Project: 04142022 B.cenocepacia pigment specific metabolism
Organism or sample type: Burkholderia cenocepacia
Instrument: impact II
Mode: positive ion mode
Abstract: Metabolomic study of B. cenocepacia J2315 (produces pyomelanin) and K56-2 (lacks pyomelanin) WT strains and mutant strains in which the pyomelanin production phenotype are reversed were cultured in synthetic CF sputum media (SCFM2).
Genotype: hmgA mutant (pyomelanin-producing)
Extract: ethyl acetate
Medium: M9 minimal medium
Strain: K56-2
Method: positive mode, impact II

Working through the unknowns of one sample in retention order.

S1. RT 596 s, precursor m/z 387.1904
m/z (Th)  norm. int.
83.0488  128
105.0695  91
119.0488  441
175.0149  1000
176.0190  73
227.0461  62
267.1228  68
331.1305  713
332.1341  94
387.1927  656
Low-mass fragments fit 105.0695 C8H9+, 83.0488 C5H7O+. No confident formula. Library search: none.

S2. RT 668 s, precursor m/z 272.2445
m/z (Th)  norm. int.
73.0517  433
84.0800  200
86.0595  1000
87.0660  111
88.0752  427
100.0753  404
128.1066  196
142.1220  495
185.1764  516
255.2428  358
No confident formula. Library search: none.

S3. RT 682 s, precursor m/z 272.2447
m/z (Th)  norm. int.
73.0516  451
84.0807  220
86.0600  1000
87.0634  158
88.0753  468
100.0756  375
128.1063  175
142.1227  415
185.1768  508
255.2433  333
No confident formula. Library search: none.

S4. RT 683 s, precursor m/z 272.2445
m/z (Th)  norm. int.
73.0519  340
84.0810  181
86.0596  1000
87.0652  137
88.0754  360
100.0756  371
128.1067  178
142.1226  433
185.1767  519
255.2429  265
No confident formula. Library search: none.

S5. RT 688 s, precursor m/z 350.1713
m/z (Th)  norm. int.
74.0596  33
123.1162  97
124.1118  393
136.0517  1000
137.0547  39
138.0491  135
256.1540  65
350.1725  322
Low-mass fragments fit 124.1118 C8H14N+, 123.1162 C9H15+. No confident formula. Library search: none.

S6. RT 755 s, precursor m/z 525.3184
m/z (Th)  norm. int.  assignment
81.0695  114  C6H9+
83.0850  110  C6H11+
95.0854  121  C7H11+
97.1010  89  C7H13+
98.9836  244  H4O4P+
155.0095  133  C3H8O5P+
173.0204  71  C3H10O6P+
353.3042  1000  C22H41O3+
354.3091  242
489.2961  108  C25H46O7P+ loss of 2 H2O
Likely formula C25H49O9P ([M+H]+, ion C25H50O9P+). Class: Glycerophospholipids. Confidence 0.97.

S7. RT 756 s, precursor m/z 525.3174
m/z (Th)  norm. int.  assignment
83.0850  78  C6H11+
95.0843  82  C7H11+
97.1006  110  C7H13+
98.9836  199  H4O4P+
109.1004  53  C8H13+
155.0105  140  C3H8O5P+
173.0201  67  C3H10O6P+
353.3050  1000  C22H41O3+
354.3079  227
489.2968  104  C25H46O7P+ loss of 2 H2O
Likely formula C25H49O9P ([M+H]+, ion C25H50O9P+). Class: Glycerophospholipids. Confidence 0.98.

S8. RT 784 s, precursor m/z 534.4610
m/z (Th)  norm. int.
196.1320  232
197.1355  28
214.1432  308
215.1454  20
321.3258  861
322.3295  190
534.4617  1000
Formula candidates: C32H60N3O3+ (score 0.37, explains 72%). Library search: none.

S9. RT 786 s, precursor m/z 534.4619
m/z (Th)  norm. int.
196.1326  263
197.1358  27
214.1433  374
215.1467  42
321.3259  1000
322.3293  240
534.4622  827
Formula candidates: C32H60N3O3+ (score 0.44, explains 71%). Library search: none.

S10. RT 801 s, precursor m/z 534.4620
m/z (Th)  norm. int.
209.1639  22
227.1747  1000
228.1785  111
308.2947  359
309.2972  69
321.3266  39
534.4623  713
Formula candidates: C32H60N3O3+ (score 0.17, explains 77%). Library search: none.

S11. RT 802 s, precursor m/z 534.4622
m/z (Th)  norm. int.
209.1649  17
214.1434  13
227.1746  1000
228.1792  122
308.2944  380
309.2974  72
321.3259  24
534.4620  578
Formula candidates: C32H60N3O3+ (score 0.17, explains 77%). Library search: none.

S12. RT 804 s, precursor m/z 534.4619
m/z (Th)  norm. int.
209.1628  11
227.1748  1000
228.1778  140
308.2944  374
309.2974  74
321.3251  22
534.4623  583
Formula candidates: C32H60N3O3+ (score 0.24, explains 70%). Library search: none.

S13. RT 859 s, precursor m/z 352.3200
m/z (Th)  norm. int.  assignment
67.0540  132  C5H7+
81.0698  614  C6H9+
83.0851  104  C6H11+
93.0694  101  C7H9+
95.0853  713  C7H11+
109.1006  411  C8H13+
123.1161  195  C9H15+
335.2948  1000  C22H39O2+ loss of NH3
336.2973  212
352.3205  520  C22H42NO2+ precursor
Likely formula C22H38O2 ([M+NH4]+, ion C22H42NO2+). Class: Fatty Acyls. Confidence 0.90.

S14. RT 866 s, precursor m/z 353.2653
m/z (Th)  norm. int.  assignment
81.0693  51  C6H9+
83.0849  32  C6H11+
93.0696  39  C7H9+
95.0849  84  C7H11+
107.0855  25  C8H11+
109.1001  41  C8H13+
123.1163  23  C9H15+
335.2936  223
336.2961  51
353.2657  1000  C19H38NaO4+ precursor
Ion formula probably C19H38NaO4+. This ion alone may not settle the call. Confidence 0.84.

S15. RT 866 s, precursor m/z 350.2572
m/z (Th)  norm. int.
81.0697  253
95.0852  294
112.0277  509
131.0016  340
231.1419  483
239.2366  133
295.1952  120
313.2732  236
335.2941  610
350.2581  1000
Low-mass fragments fit 95.0852 C7H11+, 81.0697 C6H9+. No confident formula. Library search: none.
